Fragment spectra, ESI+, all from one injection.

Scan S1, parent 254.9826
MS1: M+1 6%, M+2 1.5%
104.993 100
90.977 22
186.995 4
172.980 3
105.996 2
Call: Probably not a sample metabolite as such: salt cluster ion, C5H7O6Na4+. Estimated probability 0.97. RT = 61 s CE 30.

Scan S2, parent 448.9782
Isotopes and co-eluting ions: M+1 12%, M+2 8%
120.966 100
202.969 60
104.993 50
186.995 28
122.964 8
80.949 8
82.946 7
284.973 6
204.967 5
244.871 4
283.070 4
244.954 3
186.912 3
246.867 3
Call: Likely inorganic or metal-containing ion. Estimated probability 0.80. RT = 61 s CE 30.

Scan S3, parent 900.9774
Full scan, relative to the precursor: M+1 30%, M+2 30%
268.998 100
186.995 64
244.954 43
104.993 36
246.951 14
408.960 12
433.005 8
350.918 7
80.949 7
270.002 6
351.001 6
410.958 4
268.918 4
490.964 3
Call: Probably not a sample metabolite as such: salt cluster ion, C20H30O20ClNa12+. Estimated probability 0.88. RT = 61 s CE 30.

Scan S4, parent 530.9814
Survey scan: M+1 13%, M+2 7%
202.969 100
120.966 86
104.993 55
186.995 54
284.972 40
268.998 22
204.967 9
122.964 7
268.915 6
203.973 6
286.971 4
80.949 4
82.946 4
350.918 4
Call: Likely inorganic or metal-containing ion. Estimated probability 0.80. RT = 61 s CE 30.

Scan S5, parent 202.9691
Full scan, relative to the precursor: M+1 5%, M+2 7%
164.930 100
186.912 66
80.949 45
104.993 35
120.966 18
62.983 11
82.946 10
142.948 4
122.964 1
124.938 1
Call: Likely inorganic or metal-containing ion. Estimated probability 0.80. RT = 61 s CE 30.

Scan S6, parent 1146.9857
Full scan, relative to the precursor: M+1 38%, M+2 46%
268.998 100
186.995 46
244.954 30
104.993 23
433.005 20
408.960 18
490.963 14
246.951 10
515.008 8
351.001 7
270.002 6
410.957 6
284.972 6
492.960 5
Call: Probably not a sample metabolite as such: salt cluster ion, C26H39O26ClNa15+. Estimated probability 0.76. RT = 62 s CE 30.

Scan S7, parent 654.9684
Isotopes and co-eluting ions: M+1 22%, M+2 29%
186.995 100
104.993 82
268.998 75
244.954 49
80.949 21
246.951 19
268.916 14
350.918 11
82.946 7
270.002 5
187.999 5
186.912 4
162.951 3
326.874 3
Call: Probably not a sample metabolite as such: salt cluster ion, C14H21O14ClNa9+. Estimated probability 0.92. RT = 62 s CE 30.

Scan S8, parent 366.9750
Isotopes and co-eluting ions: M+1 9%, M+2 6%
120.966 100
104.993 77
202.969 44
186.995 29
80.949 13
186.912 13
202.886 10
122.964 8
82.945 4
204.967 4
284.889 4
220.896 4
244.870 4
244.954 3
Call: Probably not a sample metabolite as such: salt cluster ion, C6H12O10PNa4+. Estimated probability 0.93. RT = 62 s CE 30.

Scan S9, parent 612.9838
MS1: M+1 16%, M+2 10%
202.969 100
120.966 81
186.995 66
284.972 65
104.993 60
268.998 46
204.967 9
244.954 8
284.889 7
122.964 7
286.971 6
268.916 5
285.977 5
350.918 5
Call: Likely inorganic or metal-containing ion. Estimated probability 0.80. RT = 62 s CE 30.

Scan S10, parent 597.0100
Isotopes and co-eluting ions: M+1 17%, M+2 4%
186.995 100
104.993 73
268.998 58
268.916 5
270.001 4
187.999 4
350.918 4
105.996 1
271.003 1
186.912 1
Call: Probably not a sample metabolite as such: salt cluster ion, C14H21O14Na8+. Estimated probability 0.92. RT = 63 s CE 30.

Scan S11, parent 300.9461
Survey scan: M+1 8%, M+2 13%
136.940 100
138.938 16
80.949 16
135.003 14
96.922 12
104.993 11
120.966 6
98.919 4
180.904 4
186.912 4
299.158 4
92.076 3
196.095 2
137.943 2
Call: Likely inorganic or metal-containing ion. Estimated probability 0.80. RT = 64 s CE 30.

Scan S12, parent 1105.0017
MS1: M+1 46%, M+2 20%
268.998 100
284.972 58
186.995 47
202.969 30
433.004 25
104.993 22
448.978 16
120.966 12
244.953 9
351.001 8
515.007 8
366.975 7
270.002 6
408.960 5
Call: Probably not a sample metabolite as such: salt cluster ion, C26H39O26Na13K+. Estimated probability 0.82. RT = 64 s CE 30.

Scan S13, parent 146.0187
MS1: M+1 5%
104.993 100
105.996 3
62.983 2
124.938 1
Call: Probably not a sample metabolite as such: salt cluster ion, C4H6NO2Na2+. Estimated probability 0.97. RT = 65 s CE 30.

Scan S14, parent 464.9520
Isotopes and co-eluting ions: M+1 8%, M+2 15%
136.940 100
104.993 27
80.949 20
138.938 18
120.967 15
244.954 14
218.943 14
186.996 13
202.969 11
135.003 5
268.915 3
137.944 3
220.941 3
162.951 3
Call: Likely inorganic or metal-containing ion. Estimated probability 0.80. RT = 65 s CE 30.

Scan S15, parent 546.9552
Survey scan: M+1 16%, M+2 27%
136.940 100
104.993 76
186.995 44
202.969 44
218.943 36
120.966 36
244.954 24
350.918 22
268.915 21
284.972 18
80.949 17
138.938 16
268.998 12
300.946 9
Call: Likely inorganic or metal-containing ion. Estimated probability 0.80. RT = 65 s CE 30.

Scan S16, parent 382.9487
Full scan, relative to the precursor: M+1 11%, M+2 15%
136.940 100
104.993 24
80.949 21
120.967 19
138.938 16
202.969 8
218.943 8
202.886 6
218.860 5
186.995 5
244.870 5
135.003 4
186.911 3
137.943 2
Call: Likely inorganic or metal-containing ion. Estimated probability 0.80. RT = 65 s CE 30.

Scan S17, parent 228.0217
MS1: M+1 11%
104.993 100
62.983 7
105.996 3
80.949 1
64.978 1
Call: Probably not a sample metabolite as such: salt cluster ion, C6H9NO4Na3+. Estimated probability 0.97. RT = 65 s CE 30.

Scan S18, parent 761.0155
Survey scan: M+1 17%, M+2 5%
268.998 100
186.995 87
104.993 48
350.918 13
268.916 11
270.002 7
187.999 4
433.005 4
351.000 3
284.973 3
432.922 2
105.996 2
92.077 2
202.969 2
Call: Probably not a sample metabolite as such: salt cluster ion, C18H27O18Na10+. Estimated probability 0.85. RT = 66 s CE 30.

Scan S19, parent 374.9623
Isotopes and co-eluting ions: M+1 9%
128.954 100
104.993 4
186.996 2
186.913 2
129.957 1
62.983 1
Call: Likely inorganic or metal-containing ion. Estimated probability 0.80. RT = 67 s CE 30.

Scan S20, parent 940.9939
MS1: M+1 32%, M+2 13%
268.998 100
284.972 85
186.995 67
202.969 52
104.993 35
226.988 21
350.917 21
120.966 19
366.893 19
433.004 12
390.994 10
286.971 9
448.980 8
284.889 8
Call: Probably not a sample metabolite as such: salt cluster ion, C20H33O24PNa11+. Estimated probability 0.82. RT = 67 s CE 30.

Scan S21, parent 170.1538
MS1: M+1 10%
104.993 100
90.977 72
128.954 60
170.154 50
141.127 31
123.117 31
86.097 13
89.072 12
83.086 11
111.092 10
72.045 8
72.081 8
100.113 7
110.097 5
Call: Ion C10H20NO+, likely [M+H]+ of C10H19NO; structure open. Some main peaks are unassigned, so the spectrum may be mixed. RT = 67 s CE 30.

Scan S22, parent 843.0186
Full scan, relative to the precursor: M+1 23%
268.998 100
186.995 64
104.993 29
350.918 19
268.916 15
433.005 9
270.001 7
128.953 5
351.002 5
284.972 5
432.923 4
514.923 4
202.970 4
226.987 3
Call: Probably not a sample metabolite as such: salt cluster ion, C20H30O20Na11+. Estimated probability 0.66. RT = 68 s CE 30.

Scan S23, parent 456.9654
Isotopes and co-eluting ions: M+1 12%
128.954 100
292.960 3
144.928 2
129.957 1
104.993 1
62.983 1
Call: Likely inorganic or metal-containing ion. A better scan would help confirm this. Estimated probability 0.78. RT = 68 s CE 30.

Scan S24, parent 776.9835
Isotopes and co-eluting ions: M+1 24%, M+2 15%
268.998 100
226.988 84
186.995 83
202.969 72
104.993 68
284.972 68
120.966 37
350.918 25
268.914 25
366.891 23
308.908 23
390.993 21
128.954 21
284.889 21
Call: Probably not a sample metabolite as such: salt cluster ion, C16H27O20PNa9+. Estimated probability 0.59. RT = 68 s CE 30.

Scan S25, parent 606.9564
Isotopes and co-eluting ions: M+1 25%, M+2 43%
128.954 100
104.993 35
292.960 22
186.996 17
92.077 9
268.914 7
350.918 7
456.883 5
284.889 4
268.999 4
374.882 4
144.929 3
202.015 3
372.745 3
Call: Likely inorganic or metal-containing ion. Estimated probability 0.65. RT = 68 s CE 30.

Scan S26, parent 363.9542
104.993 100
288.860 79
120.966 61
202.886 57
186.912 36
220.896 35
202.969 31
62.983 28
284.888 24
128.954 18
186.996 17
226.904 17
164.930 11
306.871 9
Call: Likely inorganic or metal-containing ion. Estimated probability 0.80. RT = 69 s CE 30.

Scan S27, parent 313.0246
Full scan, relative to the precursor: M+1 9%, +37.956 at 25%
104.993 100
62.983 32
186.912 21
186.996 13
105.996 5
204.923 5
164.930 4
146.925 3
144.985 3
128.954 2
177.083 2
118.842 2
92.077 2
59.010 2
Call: Likely inorganic or metal-containing ion. Estimated probability 0.80. RT = 70 s CE 30.

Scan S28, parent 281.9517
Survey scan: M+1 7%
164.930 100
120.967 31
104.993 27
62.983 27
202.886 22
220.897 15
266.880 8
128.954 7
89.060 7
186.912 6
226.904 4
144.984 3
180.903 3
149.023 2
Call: Likely inorganic or metal-containing ion. Estimated probability 0.80. RT = 70 s CE 30.

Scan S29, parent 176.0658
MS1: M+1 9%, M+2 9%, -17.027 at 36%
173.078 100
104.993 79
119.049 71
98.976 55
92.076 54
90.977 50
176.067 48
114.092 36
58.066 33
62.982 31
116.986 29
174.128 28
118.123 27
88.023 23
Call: Formula: undetermined. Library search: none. RT = 70 s CE 30.

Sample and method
Sample origin: Homo sapiens
Acquired on: Thermo Q Exactive Orbitrap
This injection: strain: mobilized peripheral blood CD34+ cells; material: cultured cells; group: mPB-CD34+; chromatography: Reversed phase; ACQUITY UPLC HSS T3 (150 x 2.1mm,1.8um)
Project: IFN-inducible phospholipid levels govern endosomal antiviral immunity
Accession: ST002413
